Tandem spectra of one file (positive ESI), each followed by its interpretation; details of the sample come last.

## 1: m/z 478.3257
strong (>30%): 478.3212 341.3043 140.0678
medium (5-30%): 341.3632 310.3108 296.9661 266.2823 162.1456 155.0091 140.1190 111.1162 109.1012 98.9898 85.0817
Fragments with one fitting formula: 111.1162 C8H15+, 109.1012 C8H13+. Observed at 7.3 min.

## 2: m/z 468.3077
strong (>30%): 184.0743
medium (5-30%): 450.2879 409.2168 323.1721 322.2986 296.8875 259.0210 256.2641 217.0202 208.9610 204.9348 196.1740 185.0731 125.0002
Ion formula C22H47NO7P+; adduct and structure open. Observed at 6.0 min.

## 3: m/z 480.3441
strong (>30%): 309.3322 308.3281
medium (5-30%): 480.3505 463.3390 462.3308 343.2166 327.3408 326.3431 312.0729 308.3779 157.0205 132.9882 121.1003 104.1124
Ion formula probably C24H51NO6P+. Observed at 7.8 min.

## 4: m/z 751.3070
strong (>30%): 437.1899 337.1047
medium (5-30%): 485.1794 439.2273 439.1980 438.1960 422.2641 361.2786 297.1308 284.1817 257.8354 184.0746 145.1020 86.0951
Fragments with one fitting formula: 145.1020 C11H13+. Observed at 6.2 min.

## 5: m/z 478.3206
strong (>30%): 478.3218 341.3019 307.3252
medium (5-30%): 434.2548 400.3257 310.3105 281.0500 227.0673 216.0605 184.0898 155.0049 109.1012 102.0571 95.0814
Ion formula probably C33H40N3+. This scan alone may not settle the call. Much of the strong signal is not assigned to this ion. Observed at 7.3 min.

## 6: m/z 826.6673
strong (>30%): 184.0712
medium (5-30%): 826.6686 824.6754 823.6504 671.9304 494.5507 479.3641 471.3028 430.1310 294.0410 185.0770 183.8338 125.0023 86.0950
Ion formula probably C48H93NO7P+. Observed at 8.0 min.

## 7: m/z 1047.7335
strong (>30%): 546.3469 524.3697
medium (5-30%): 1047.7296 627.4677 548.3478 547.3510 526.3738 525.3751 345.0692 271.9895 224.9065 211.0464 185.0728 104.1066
Ion formula C52H109N2O14P2+; adduct and structure open. This scan alone may not settle the call. Much of the strong signal is not assigned to this ion. Observed at 7.4 min.

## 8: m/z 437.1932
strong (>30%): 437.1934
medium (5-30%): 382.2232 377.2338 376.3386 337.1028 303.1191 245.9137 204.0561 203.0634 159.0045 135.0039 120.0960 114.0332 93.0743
Ion formula probably C24H30NaO6+. Observed at 5.8 min.

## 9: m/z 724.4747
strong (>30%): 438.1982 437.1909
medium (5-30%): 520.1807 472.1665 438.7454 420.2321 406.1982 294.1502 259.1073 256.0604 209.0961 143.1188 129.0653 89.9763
Fragments with one fitting formula: 143.1188 C7H15N2O+, 129.0653 C5H9N2O2+. Observed at 5.8 min.

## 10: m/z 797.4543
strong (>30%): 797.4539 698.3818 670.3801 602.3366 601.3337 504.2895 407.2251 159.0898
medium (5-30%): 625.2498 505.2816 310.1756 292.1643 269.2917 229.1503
Unassigned. Observed at 3.8 min.

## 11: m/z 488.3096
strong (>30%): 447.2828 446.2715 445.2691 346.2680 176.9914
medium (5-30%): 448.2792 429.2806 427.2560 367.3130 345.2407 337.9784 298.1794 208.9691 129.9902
A weak lead: LPE O-18:1, C23H48NO6P, [M+Na]+. Observed at 7.5 min.
Peak formulas, by exact mass: 447.2828 C21H45NaO6P+ (loss of C2H3N); 445.2691 C21H43NaO6P+ (loss of C2H5N); 427.2560 C21H41NaO5P+ (loss of C2H7NO); 298.1794 C12H29NO5P+; 176.9914 C3H7NaO5P+

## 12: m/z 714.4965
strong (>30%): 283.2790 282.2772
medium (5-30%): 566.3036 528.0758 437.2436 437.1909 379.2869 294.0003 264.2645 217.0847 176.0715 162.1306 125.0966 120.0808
Fragments with one fitting formula: 125.0966 C8H13O+, 120.0808 C8H10N+. Commonly read as 120.0808 (phenylalanine immonium), though other structures fit. Observed at 6.3 min.

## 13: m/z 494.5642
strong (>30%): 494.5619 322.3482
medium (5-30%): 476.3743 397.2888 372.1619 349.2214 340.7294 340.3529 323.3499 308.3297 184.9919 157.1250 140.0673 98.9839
Ion formula probably C34H72N+. This scan alone may not settle the call. Much of the strong signal is not assigned to this ion. Observed at 8.2 min.

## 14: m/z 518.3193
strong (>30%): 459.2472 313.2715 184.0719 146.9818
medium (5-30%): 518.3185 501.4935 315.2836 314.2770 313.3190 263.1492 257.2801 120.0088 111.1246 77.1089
Probably LPC 16:0, C24H50NO7P, as [M+Na]+. Observed at 6.6 min.
Peak formulas, by exact mass: 518.3185 precursor; 459.2472 C21H41NaO7P+ (loss of C3H9N); 313.2715 C19H37O3+; 146.9818 C2H5NaO4P+

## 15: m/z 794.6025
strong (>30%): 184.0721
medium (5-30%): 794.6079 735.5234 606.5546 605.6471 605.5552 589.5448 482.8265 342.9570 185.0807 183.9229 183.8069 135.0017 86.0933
Probably PC O-38:5, C46H84NO7P, as [M+H]+. Observed at 8.1 min.
Peak formulas, by exact mass: 794.6079 precursor; 606.5546 C35H77NO4P+; 605.5552 C42H71NO+•; 185.0807 C9H13O4+; 184.0721 C5H15NO4P+

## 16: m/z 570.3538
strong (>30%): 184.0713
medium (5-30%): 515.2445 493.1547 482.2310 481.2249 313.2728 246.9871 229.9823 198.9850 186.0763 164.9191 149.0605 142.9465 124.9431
Ion formula probably C30H53NO7P+. Observed at 6.7 min.

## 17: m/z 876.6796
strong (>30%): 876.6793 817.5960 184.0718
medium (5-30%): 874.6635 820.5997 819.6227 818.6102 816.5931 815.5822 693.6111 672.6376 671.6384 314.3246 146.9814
A weak lead: PC O-44:6, C52H94NO7P, [M+H]+. This scan alone may not settle the call. Observed at 9.1 min.
Peak formulas, by exact mass: 876.6793 precursor; 819.6227 C49H88O7P+ (loss of C3H7N); 818.6102 C48H85NO7P+ (loss of C4H10); 672.6376 C41H87NO3P+; 184.0718 C9H12O4+•

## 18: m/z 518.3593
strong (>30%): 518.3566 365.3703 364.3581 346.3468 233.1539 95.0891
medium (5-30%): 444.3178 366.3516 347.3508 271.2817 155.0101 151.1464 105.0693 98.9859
A weak lead: LPE 22:1, C27H54NO7P, [M+H-H2O]+. Observed at 7.8 min.

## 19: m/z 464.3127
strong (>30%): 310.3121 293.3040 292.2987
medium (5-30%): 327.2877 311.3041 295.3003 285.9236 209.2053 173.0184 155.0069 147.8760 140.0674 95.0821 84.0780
Ion formula probably C23H47NO6P+. Observed at 7.0 min.

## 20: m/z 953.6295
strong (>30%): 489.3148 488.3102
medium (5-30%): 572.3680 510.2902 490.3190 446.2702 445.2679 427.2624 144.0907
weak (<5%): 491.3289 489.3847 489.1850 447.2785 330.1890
A weak lead: LPE O-18:1, C23H48NO6P, [2M+Na]+. Another ion of the same compound would help confirm this. Observed at 7.5 min.
Peak formulas, by exact mass: 572.3680 C28H56NNaO7P+

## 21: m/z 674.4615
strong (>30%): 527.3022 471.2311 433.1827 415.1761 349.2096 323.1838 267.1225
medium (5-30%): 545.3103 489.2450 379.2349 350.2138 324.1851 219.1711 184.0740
Ion formula probably C39H64NO8+. Class: Benzene and substituted derivatives. This scan alone may not settle the call. Observed at 8.5 min.
Peak formulas, by exact mass: 545.3103 C31H45O8+; 489.2450 C27H37O8+; 433.1827 C23H29O8+; 323.1838 C18H27O5+; 267.1225 C14H19O5+; 184.0740 C9H12O4+•

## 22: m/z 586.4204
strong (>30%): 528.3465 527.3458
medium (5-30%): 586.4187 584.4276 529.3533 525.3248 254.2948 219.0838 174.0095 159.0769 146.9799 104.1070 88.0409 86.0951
Probably LPC O-22:1, C30H62NO6P, as [M+Na]+. Observed at 8.7 min.
Peak formulas, by exact mass: 586.4187 precursor; 527.3458 C27H53NaO6P+ (loss of C3H9N); 104.1070 C5H14NO+

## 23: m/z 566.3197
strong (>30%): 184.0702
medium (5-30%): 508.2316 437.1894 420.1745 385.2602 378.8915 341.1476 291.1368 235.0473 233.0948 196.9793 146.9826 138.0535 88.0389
Ion formula probably C28H50NNaO7P+. This scan alone may not settle the call. Observed at 6.4 min.
Peak formulas, by exact mass: 341.1476 C15H27NaO5P+; 146.9826 C2H5NaO4P+; 138.0535 C5H9NNaO2+; 88.0389 C3H6NO2+

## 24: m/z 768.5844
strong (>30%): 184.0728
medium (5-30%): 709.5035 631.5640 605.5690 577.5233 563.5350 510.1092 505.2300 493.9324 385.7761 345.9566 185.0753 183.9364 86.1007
A weak lead: PC O-36:4, C44H82NO7P, [M+H]+. Observed at 8.2 min.
Peak formulas, by exact mass: 631.5640 C41H75O4+; 605.5690 C43H73O+; 184.0728 C5H15NO4P+

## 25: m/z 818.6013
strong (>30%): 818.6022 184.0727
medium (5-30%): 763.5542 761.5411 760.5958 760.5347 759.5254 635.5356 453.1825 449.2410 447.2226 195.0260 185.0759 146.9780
Likely formula C48H84NO7P ([M+H]+, ion C48H85NO7P+). Class: Glycerophospholipids. Observed at 9.1 min.
Peak formulas, by exact mass: 818.6022 precursor; 760.5958 C46H83NO5P+ (loss of C2H2O2); 760.5347 C45H77O7P+•; 184.0727 C5H15NO4P+

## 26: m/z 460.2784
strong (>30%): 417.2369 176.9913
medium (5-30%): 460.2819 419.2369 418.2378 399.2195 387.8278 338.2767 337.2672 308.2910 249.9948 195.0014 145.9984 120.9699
Probably LPE O-16:1, C21H44NO6P, as [M+Na]+. Observed at 6.9 min.
Peak formulas, by exact mass: 460.2819 precursor; 417.2369 C19H39NaO6P+ (loss of C2H5N); 308.2910 C18H39NNaO+; 176.9913 C3H7NaO5P+; 145.9984 C2H6NNaO3P+

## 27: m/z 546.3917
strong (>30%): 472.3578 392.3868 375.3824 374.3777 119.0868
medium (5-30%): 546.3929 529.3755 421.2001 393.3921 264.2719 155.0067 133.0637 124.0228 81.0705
Fragments with one fitting formula: 81.0705 C6H9+. Observed at 8.7 min.

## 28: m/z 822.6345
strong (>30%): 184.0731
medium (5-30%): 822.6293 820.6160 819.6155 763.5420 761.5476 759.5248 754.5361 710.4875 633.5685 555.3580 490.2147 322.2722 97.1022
Ion formula probably C48H89NO7P+. Observed at 8.1 min.
Peak formulas, by exact mass: 822.6293 precursor; 322.2722 C20H36NO2+; 184.0731 C5H15NO4P+; 97.1022 C7H13+

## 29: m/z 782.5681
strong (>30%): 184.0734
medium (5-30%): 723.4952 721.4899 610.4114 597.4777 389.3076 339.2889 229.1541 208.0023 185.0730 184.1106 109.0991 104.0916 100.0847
Probably PC 36:4, C44H80NO8P, as [M+H]+. Observed at 8.1 min.
Peak formulas, by exact mass: 723.4952 C41H72O8P+ (loss of C3H9N); 339.2889 C21H39O3+; 184.1106 C6H19NO3P+; 184.0734 C5H15NO4P+

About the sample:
Organism or sample type: Homo sapiens
Instrument: maXis
Study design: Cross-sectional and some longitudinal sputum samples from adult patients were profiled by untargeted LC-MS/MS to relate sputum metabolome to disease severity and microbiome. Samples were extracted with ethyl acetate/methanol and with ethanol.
Material: sputum
Method: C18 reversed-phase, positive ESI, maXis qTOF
Project: Cross Sectional CF Sputum Samples
Tags: cystic fibrosis, sputum
